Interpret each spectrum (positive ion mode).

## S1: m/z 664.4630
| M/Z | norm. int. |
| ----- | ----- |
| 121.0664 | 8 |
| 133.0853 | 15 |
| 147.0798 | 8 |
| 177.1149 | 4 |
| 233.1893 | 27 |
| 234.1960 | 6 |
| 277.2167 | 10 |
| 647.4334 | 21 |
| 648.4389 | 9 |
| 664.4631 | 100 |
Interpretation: Tentatively Oxtoxynol-10, CC(C)(C)CC(C)(C)c1ccc(OCCOCCOCCOCCOCCOCCOCCOCCOCCOCCO)cc1 (C34H62O11, [M+NH4]+). Observed at 321 s.
Ranked candidates for C34H62O11 [M+NH4]+: Oxtoxynol-10, CC(C)(C)CC(C)(C)c1ccc(OCCOCCOCCOCCOCCOCCOCCOCCOCCOCCO)cc1 (0.57) | CCCCCCCCc1ccc(OCCOCCOCCOCCOCCOCCOCCOCCOCCOCCO)cc1 (0.10) | CCCCCC(C)(C)c1ccc(OCCOCCOCCOCCOCCOCCOCCOCCOCCOCCO)cc1 (0.04) | not listed (0.29)
Peak assignments: 664.4631 C34H66NO11+ precursor | 647.4334 C34H63O11+ | 277.2167 C18H29O2+ | 234.1960 C16H26O+• | 233.1893 C16H25O+ | 177.1149 C11H15NO+• | 147.0798 C10H11O+ | 133.0853 C6H13O3+

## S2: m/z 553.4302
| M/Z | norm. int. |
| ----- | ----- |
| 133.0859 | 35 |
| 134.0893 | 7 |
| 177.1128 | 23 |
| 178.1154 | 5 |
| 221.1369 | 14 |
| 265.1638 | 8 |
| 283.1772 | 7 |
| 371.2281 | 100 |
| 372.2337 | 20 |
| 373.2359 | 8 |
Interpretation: Best ion formula, uncertain: C29H61O9+. Observed at 421 s.
Ranked candidates for C29H60O9 [M+H]+: CCCCCCCCCCCC(C)OCCOCCOCCOCCOCCOCCOCCOCCO (0.22) | not listed (0.78)
Peak assignments: 371.2281 C16H35O9+ | 265.1638 C12H25O6+ | 221.1369 C10H21O5+ | 177.1128 C8H17O4+ | 133.0859 C6H13O3+

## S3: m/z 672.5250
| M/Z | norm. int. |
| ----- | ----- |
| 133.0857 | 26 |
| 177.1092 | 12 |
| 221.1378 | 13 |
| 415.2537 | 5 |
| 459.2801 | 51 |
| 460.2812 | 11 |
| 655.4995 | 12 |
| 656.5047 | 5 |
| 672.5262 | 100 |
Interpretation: Best ion formula, uncertain: C34H74NO11+. Observed at 452 s.
Peak assignments: 672.5262 C34H74NO11+ precursor | 655.4995 C34H71O11+ | 459.2801 C20H43O11+ | 415.2537 C18H39O10+ | 221.1378 C10H21O5+ | 133.0857 C6H13O3+

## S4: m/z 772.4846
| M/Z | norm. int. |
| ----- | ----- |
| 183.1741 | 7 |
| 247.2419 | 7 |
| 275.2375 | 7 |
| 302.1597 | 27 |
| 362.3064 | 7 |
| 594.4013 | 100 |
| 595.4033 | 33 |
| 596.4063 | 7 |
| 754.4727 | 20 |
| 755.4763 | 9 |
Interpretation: Best ion formula, uncertain: C40H70NO13+. Another ion of the same compound would help confirm this. Observed at 419 s.
Peak assignments: 754.4727 C40H68NO12+ | 594.4013 C33H56NO8+ | 362.3064 C23H40NO2+ | 302.1597 C14H24NO6+ | 275.2375 C19H31O+ | 247.2419 C18H31+ | 183.1741 C12H23O+

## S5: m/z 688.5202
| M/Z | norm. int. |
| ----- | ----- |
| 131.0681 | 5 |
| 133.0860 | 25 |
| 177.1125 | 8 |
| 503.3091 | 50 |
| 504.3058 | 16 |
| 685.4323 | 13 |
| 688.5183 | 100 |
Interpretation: Ion C34H74NO12+, likely [M+NH4]+ of C34H70O12; structure open. Likely class: Organooxygen compounds. Observed at 376 s.
Peak assignments: 688.5183 C34H74NO12+ precursor | 503.3091 C22H47O12+ | 177.1125 C8H17O4+ | 133.0860 C6H13O3+

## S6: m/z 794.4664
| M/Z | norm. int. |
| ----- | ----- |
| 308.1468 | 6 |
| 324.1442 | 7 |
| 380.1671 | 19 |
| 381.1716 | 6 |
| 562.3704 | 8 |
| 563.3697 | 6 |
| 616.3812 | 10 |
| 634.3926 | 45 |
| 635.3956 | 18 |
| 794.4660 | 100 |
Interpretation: Ion C40H69NNaO13+, likely [M+Na]+ of C40H69NO13; structure open. Observed at 418 s.
Peak assignments: 794.4660 C40H69NNaO13+ precursor | 616.3812 C33H55NNaO8+ | 380.1671 C17H27NNaO7+ | 324.1442 C16H22NO6+ | 308.1468 C14H23NNaO5+

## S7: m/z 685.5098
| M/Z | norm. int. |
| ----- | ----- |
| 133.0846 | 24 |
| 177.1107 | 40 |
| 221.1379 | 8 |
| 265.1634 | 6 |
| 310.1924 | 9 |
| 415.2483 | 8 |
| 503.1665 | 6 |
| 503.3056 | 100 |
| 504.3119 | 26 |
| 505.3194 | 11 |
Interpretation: Best ion formula, uncertain: C35H73O12+. Another ion of the same compound would help confirm this. Observed at 412 s.

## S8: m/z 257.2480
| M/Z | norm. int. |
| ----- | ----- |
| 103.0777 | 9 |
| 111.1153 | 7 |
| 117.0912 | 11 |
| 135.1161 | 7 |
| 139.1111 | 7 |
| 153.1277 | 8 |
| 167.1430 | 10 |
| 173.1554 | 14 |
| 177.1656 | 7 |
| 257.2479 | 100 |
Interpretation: Composition C16H33O2+; not identified further. A better scan would help confirm this. Observed at 519 s.

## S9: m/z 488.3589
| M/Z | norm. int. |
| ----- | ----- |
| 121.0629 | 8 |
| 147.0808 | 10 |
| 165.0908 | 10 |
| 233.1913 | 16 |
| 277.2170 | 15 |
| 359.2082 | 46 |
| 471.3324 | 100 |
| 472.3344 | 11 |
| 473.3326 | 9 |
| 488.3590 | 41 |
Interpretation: Likely CC(C)(C)CC(C)(C)c1ccc(OCCOCCOCCOCCOCCOCCO)cc1 (C26H46O7, [M+NH4]+). Likely class: Benzene and substituted derivatives. Observed at 328 s.
Ranked candidates for C26H46O7 [M+NH4]+: CC(C)(C)CC(C)(C)c1ccc(OCCOCCOCCOCCOCCOCCO)cc1 (0.75) | not listed (0.25)
Peak assignments: 488.3590 C26H50NO7+ precursor | 471.3324 C26H47O7+ | 359.2082 C18H31O7+ (piece *c1ccc(OCCOCCOCCOCCOCCOCCO)cc1) | 233.1913 C16H25O+ (piece *CCOc1ccc(C(C)(C)CC(C)(C)C)cc1) | 165.0908 C10H13O2+ | 147.0808 C10H11O+

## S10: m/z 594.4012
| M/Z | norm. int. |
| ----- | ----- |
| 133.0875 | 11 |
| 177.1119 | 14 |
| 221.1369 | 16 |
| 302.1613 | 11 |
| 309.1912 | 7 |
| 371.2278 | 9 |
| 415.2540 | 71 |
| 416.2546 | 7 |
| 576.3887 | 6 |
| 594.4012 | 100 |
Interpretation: Best ion formula, uncertain: C33H56NO8+. A better scan would help confirm this. Observed at 419 s.
Peak assignments: 594.4012 C33H56NO8+ precursor | 576.3887 C33H54NO7+ | 415.2540 C21H37NO7+• | 371.2278 C19H33NO6+• | 309.1912 C14H29O7+ | 302.1613 C14H24NO6+

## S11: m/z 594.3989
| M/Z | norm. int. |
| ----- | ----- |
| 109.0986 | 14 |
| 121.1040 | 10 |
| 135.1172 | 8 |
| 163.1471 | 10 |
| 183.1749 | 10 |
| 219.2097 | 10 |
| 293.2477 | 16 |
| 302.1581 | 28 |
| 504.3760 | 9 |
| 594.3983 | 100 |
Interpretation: Best ion formula, uncertain: C33H56NO8+. A better scan would help confirm this. Observed at 415 s.
Peak assignments: 594.3983 C33H56NO8+ precursor | 302.1581 C14H24NO6+ | 293.2477 C19H33O2+ | 219.2097 C16H27+ | 183.1749 C12H23O+ | 163.1471 C12H19+ | 135.1172 C10H15+

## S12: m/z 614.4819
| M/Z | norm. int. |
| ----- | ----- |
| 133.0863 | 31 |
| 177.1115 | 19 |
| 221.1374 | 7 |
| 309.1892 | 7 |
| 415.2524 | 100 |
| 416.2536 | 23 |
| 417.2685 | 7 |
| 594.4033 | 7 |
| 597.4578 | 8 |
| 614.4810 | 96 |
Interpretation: Ion C31H68NO10+, likely [M+NH4]+ of C31H64O10; structure open. Observed at 417 s.
Ranked candidates for C31H64O10 [M+NH4]+: CCCCCCCCCCCCCOCCOCCOCCOCCOCCOCCOCCOCCOCCO (0.05) | CCCCCCCC(CCCCC)OCCOCCOCCOCCOCCOCCOCCOCCOCCO (0.05) | CCCCCCCCCCCC(C)OCCOCCOCCOCCOCCOCCOCCOCCOCCO (in silico) (0.03) | not listed (0.87)
Peak assignments: 614.4810 C31H68NO10+ precursor | 597.4578 C31H65O10+ | 415.2524 C18H39O10+ | 309.1892 C14H29O7+ | 221.1374 C10H21O5+ | 177.1115 C8H17O4+ | 133.0863 C6H13O3+

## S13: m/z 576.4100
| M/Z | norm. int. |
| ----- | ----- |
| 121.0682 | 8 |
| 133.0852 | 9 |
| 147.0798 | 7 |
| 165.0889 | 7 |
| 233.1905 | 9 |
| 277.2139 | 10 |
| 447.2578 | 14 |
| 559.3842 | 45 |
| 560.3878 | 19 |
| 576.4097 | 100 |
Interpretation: Likely Anapoe-X-114, CC(C)(C)CC(C)(C)c1ccc(OCCOCCOCCOCCOCCOCCOCCOCCO)cc1 (C30H54O9, [M+NH4]+). Observed at 324 s.
Ranked candidates for C30H54O9 [M+NH4]+: Anapoe-X-114, CC(C)(C)CC(C)(C)c1ccc(OCCOCCOCCOCCOCCOCCOCCOCCO)cc1 (0.72) | CCCCCCCCc1ccc(OCCOCCOCCOCCOCCOCCOCCOCCO)cc1 (0.04) | not listed (0.24)
Peak assignments: 576.4097 C30H58NO9+ precursor | 559.3842 C30H55O9+ | 447.2578 C22H39O9+ (piece *c1ccc(OCCOCCOCCOCCOCCOCCOCCOCCO)cc1) | 233.1905 C16H25O+ (piece *CCOc1ccc(C(C)(C)CC(C)(C)C)cc1) | 147.0798 C10H11O+ | 133.0852 C6H13O3+ (piece *CCOCCOCCO)

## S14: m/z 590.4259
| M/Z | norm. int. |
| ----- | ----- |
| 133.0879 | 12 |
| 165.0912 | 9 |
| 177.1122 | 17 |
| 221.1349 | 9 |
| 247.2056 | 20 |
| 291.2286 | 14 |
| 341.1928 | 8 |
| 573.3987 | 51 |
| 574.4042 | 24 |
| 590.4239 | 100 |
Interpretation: Best ion formula, uncertain: C31H60NO9+. Observed at 374 s.
Peak assignments: 590.4239 C31H60NO9+ precursor | 573.3987 C31H57O9+ | 247.2056 C17H27O+ | 165.0912 C10H13O2+

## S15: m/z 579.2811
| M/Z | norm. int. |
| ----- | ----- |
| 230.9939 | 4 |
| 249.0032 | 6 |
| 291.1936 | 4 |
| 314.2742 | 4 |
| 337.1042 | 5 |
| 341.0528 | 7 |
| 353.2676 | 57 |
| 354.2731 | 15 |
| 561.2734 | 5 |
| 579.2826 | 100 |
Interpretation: Likely the lipid SQMG 16:0 (C25H48O11S, [M+Na]+). Observed at 296 s.
Peak assignments: 579.2826 C25H48NaO11S+ precursor | 561.2734 C25H46NaO10S+ | 230.9939 C6H8NaO6S+

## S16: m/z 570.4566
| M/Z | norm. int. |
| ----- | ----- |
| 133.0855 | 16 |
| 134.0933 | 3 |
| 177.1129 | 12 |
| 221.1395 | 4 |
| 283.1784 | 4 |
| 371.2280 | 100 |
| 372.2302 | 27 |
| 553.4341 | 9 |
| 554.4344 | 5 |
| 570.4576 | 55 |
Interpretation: Best ion formula, uncertain: C29H64NO9+. Observed at 420 s.
Ranked candidates for C29H60O9 [M+NH4]+: CCCCCCCCCCCC(C)OCCOCCOCCOCCOCCOCCOCCOCCO (0.26) | CCCCCCCCCCC(CC)OCCOCCOCCOCCOCCOCCOCCOCCO (in silico) (0.03) | not listed (0.71)
Peak assignments: 570.4576 C29H64NO9+ precursor | 553.4341 C29H61O9+ | 371.2280 C16H35O9+ | 221.1395 C10H21O5+ | 177.1129 C8H17O4+ | 133.0855 C6H13O3+

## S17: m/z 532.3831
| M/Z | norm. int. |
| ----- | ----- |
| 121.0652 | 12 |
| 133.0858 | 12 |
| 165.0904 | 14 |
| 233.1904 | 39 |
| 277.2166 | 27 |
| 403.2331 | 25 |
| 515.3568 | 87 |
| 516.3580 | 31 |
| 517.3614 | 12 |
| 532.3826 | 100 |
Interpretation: Likely CC(C)(C)CC(C)(C)c1ccc(OCCOCCOCCOCCOCCOCCOCCO)cc1 (C28H50O8, [M+NH4]+). Observed at 325 s.
Ranked candidates for C28H50O8 [M+NH4]+: CC(C)(C)CC(C)(C)c1ccc(OCCOCCOCCOCCOCCOCCOCCO)cc1 (0.75) | CCCCCC(C)(C)c1ccc(OCCOCCOCCOCCOCCOCCOCCO)cc1 (0.04) | not listed (0.21)
Peak assignments: 532.3826 C28H54NO8+ precursor | 515.3568 C28H51O8+ | 403.2331 C20H35O8+ (piece *c1ccc(OCCOCCOCCOCCOCCOCCOCCO)cc1) | 277.2166 C18H29O2+ (piece *CCOCCOc1ccc(C(C)(C)CC(C)(C)C)cc1) | 233.1904 C16H25O+ (piece *CCOc1ccc(C(C)(C)CC(C)(C)C)cc1) | 165.0904 C10H13O2+ | 121.0652 C8H9O+

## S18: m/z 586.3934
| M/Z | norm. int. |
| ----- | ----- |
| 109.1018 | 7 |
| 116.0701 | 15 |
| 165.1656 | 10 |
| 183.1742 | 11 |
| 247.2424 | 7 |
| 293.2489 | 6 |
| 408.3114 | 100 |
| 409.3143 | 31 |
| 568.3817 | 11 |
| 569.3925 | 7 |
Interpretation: Precursor loses H2O to 568.3817. Low-mass fragments fit 116.0701 C5H10NO2+, 109.1018 C8H13+. Observed at 261 s.

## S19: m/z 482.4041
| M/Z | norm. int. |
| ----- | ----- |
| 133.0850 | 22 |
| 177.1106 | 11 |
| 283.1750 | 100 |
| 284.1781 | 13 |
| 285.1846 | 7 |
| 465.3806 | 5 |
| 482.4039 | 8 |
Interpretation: Ion C25H56NO7+, likely [M+NH4]+ of C25H52O7; structure open. Observed at 425 s.
Ranked candidates for C25H52O7 [M+NH4]+: CCCCCCCCCCCCCOCCOCCOCCOCCOCCOCCO (0.24) | CCCCCCCCCCCC(C)OCCOCCOCCOCCOCCOCCO (in silico) (0.08) | not listed (0.68)
Peak assignments: 482.4039 C25H56NO7+ precursor | 465.3806 C25H53O7+ | 283.1750 C12H27O7+

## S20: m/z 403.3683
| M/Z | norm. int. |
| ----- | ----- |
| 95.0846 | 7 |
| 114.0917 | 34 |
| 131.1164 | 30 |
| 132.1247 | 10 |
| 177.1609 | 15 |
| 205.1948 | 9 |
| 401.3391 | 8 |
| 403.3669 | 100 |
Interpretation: Best ion formula, uncertain: C26H47N2O+. Observed at 235 s.
Peak assignments: 403.3669 C26H47N2O+ precursor | 205.1948 C15H25+ | 114.0917 C6H12NO+ | 95.0846 C7H11+

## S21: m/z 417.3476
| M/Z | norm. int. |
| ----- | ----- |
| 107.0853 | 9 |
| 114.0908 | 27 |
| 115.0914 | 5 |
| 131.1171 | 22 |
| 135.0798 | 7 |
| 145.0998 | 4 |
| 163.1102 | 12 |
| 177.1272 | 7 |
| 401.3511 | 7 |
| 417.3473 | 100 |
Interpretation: Ion C26H45N2O2+, likely [M+H]+ of C26H44N2O2; structure open. Observed at 184 s.
Peak assignments: 417.3473 C26H45N2O2+ precursor | 177.1272 C12H17O+ | 135.0798 C9H11O+ | 131.1171 C6H15N2O+ | 114.0908 C6H12NO+ | 107.0853 C8H11+

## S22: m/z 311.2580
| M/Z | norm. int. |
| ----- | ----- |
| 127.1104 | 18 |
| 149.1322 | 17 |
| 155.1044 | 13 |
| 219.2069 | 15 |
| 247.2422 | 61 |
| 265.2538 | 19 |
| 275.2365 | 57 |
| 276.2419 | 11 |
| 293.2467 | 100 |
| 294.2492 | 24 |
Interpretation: Best ion formula, uncertain: C19H35O3+. Another ion of the same compound would help confirm this. Observed at 289 s.
Peak assignments: 293.2467 C19H33O2+ | 275.2365 C19H31O+ | 265.2538 C18H33O+ | 247.2422 C18H31+ | 149.1322 C11H17+

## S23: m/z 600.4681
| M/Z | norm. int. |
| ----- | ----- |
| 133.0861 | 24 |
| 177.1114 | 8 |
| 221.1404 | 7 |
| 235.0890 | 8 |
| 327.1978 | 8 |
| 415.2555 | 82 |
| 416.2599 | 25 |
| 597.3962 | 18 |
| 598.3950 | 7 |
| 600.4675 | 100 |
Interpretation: Likely Polidocanol, CCCCCCCCCCCCOCCOCCOCCOCCOCCOCCOCCOCCOCCO or a close isomer (C30H62O10, [M+NH4]+). Likely class: Organooxygen compounds. Observed at 380 s.
Ranked candidates for C30H62O10 [M+NH4]+: Polidocanol, CCCCCCCCCCCCOCCOCCOCCOCCOCCOCCOCCOCCOCCO (0.81) | not listed (0.19)
Peak assignments: 600.4675 C30H66NO10+ precursor | 415.2555 C18H39O10+ | 177.1114 C8H17O4+ | 133.0861 C6H13O3+

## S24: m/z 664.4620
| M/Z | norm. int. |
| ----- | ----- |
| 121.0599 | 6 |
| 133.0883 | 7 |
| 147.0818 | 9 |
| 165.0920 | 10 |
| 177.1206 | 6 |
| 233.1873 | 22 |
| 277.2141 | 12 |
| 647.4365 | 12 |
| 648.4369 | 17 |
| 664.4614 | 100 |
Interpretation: Composition C34H66NO11+; not identified further. A better scan would help confirm this. Observed at 320 s.

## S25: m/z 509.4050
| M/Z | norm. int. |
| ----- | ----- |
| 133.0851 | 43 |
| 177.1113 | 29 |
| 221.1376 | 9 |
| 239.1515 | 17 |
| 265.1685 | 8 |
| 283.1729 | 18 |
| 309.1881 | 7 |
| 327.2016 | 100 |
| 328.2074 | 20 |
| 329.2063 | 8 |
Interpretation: Ion C27H57O8+, likely [M+H]+ of C27H56O8; structure open. Observed at 424 s.
Ranked candidates for C27H56O8 [M+H]+: CCCCC(CCCC)(CCCC)OCCOCCOCCOCCOCCOCCOCCO (0.10) | CCCCCCCCCCCC(C)OCCOCCOCCOCCOCCOCCOCCO (in silico) (0.08) | CCCCCCCC(CCCCC)OCCOCCOCCOCCOCCOCCOCCO (0.06) | not listed (0.76)
Peak assignments: 327.2016 C14H31O8+

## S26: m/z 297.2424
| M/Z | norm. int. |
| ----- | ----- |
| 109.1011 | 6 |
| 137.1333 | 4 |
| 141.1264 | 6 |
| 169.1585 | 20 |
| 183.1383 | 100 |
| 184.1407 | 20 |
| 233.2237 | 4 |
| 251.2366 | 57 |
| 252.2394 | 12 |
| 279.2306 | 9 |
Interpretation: Ion C18H33O3+, likely [M+H]+ of C18H32O3; structure open. Observed at 386 s.
Peak assignments: 279.2306 C18H31O2+ | 251.2366 C17H31O+ | 183.1383 C11H19O2+ | 169.1585 C11H21O+ | 141.1264 C9H17O+ | 109.1011 C8H13+

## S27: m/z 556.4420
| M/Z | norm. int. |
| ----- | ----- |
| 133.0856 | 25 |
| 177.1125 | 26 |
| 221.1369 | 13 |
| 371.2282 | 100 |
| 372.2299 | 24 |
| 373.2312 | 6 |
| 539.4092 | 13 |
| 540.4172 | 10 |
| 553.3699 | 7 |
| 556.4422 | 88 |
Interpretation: [M+NH4]+ of C28H58O9; a weak lead is Octaethylene glycol monododecyl ether, CCCCCCCCCCCCOCCOCCOCCOCCOCCOCCOCCOCCO or something close to it. Observed at 381 s.
Ranked candidates for C28H58O9 [M+NH4]+: Octaethylene glycol monododecyl ether, CCCCCCCCCCCCOCCOCCOCCOCCOCCOCCOCCOCCO (0.68) | not listed (0.32)
Peak assignments: 556.4422 C28H62NO9+ precursor | 371.2282 C16H35O9+ | 221.1369 C10H21O5+ | 177.1125 C8H17O4+ | 133.0856 C6H13O3+

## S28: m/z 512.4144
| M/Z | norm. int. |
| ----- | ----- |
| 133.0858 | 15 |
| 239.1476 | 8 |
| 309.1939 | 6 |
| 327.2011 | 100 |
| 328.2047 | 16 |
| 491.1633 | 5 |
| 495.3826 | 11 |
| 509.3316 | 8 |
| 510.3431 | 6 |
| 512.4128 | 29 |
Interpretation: Ion C26H58NO8+, likely [M+NH4]+ of C26H54O8; structure open. A better scan would help confirm this. Observed at 382 s.
Ranked candidates for C26H54O8 [M+NH4]+: Dodecylheptaglycol, CCCCCCCCCCCCOCCOCCOCCOCCOCCOCCOCCO (0.16) | CCCCCCCCCCC(C)OCCOCCOCCOCCOCCOCCOCCO (in silico) (0.06) | CCCCCCCC(CCCC)OCCOCCOCCOCCOCCOCCOCCO (0.05) | not listed (0.73)
Peak assignments: 512.4128 C26H58NO8+ precursor | 327.2011 C14H31O8+ | 239.1476 C10H23O6+ | 133.0858 C6H13O3+

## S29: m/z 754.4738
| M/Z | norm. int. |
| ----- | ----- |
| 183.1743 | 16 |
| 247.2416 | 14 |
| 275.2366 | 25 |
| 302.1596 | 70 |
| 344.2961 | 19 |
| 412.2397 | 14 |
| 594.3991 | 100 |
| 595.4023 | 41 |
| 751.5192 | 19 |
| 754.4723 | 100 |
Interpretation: Best ion formula, uncertain: C40H68NO12+. Observed at 418 s.
Peak assignments: 754.4723 C40H68NO12+ precursor | 594.3991 C33H56NO8+ | 412.2397 C29H32O2+• | 344.2961 C23H38NO+ | 302.1596 C14H24NO6+ | 275.2366 C19H31O+ | 247.2416 C18H31+ | 183.1743 C12H23O+

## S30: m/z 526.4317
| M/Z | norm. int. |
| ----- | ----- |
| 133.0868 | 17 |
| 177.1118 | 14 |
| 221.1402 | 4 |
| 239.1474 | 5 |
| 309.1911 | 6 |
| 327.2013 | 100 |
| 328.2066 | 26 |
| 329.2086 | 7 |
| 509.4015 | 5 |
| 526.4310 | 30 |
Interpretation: Ion C27H60NO8+, likely [M+NH4]+ of C27H56O8; structure open. Observed at 422 s.
Ranked candidates for C27H56O8 [M+NH4]+: CCCCCCCCCCCC(C)OCCOCCOCCOCCOCCOCCOCCO (in silico) (0.07) | CCCCC(CCCC)(CCCC)OCCOCCOCCOCCOCCOCCOCCO (0.03) | CCCCCCC(CCCCCC)OCCOCCOCCOCCOCCOCCOCCO (in silico) (0.03) | CCCCCCCCCCC(CC)OCCOCCOCCOCCOCCOCCOCCO (in silico) (0.03) | not listed (0.84)
Peak assignments: 526.4310 C27H60NO8+ precursor | 509.4015 C27H57O8+ | 327.2013 C14H31O8+ | 239.1474 C10H23O6+

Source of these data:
Organism or sample type: Cyanobacteria
MS platform: maXis
Dataset: Cyanobacteria Plate 32 33 34
